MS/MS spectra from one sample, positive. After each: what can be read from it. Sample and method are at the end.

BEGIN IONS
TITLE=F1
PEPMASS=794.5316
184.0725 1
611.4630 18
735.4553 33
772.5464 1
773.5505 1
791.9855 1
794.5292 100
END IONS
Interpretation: Likely the lipid PC 34:3;O (C42H78NO9P, [M+Na]+). Elutes at 283 s.
Peak assignments: 735.4553: C39H69NaO9P+ (C3H9N lost); 794.5292: C42H78NNaO9P+ (precursor)

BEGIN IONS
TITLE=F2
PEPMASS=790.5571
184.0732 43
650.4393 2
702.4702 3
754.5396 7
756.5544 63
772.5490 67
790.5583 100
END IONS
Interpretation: Tentative composition C42H81NO10P+. Elutes at 268 s.
Peak assignments: 184.0732: C5H15NO4P+; 702.4702: C37H69NO9P+ (C5H12O lost); 754.5396: C42H77NO8P+ (2 H2O lost); 772.5490: C42H79NO9P+ (H2O lost); 790.5583: C42H81NO10P+ (precursor)

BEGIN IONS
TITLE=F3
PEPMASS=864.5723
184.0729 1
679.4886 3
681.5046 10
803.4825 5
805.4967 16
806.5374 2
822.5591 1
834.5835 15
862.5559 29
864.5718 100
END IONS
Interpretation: Tentative composition C46H84NNaO10P+. Elutes at 258 s.

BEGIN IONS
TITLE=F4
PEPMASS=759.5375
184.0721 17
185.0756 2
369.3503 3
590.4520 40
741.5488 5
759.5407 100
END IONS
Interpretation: Tentative composition C41H77NO9P+. Elutes at 261 s.

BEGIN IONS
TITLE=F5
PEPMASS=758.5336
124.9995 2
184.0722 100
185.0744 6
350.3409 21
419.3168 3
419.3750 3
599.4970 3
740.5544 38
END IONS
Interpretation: Tentative composition C41H77NO9P+. Elutes at 262 s.
Peak assignments: 184.0722: C5H15NO4P+; 350.3409: C23H44NO+

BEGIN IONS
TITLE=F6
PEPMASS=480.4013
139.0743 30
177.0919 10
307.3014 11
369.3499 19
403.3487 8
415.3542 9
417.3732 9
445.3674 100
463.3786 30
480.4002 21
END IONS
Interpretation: Likely formula C29H50O4 ([M+NH4]+, ion C29H54NO4+). Elutes at 303 s.
Ranked candidates for C29H50O4 [M+NH4]+: Alpha-Tocospiro A, CC(=O)C1(O)C(C)=C(C)C(=O)C12CCC(C)(CCCC(C)CCCC(C)CCCC(C)C)O2, p=0.18; CC1=C(C)C(=O)C2(CCC(C)(O)CCCC(C)CCCC(C)CCCC(C)C)OC2(C)C1=O, p=0.12; CC(=O)C12OC(C)(CCCC(C)CCCC(C)CCCC(C)C)CCC1(O)C(=O)C(C)=C2C, p=0.07; other, p=0.63
Peak assignments: 139.0743: C8H11O2+; 369.3499: C27H45+ (C2H9NO4 lost); 415.3542: C28H47O2+ (CH7NO2 lost); 417.3732: C28H49O2+ (CH5NO2 lost); 445.3674: C29H49O3+ (H2O + NH3 lost); 463.3786: C29H51O4+ (NH3 lost); 480.4002: C29H54NO4+ (precursor)

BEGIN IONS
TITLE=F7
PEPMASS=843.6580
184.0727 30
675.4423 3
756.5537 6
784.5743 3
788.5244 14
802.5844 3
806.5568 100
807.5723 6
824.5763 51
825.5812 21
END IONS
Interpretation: Tentative composition C47H92N2O8P+. Some main peaks are unassigned, so the spectrum may be mixed. Elutes at 265 s.

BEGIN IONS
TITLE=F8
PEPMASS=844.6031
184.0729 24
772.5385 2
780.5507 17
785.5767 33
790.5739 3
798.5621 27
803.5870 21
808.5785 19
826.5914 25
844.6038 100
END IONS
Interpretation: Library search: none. No formula scored well. Losses from the precursor: H2O to 826.5914, 2 H2O to 808.5785, C2H6O to 798.5621. Elutes at 281 s.

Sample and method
Organism or sample type: Homo sapiens
Run details: material: plasma
Project: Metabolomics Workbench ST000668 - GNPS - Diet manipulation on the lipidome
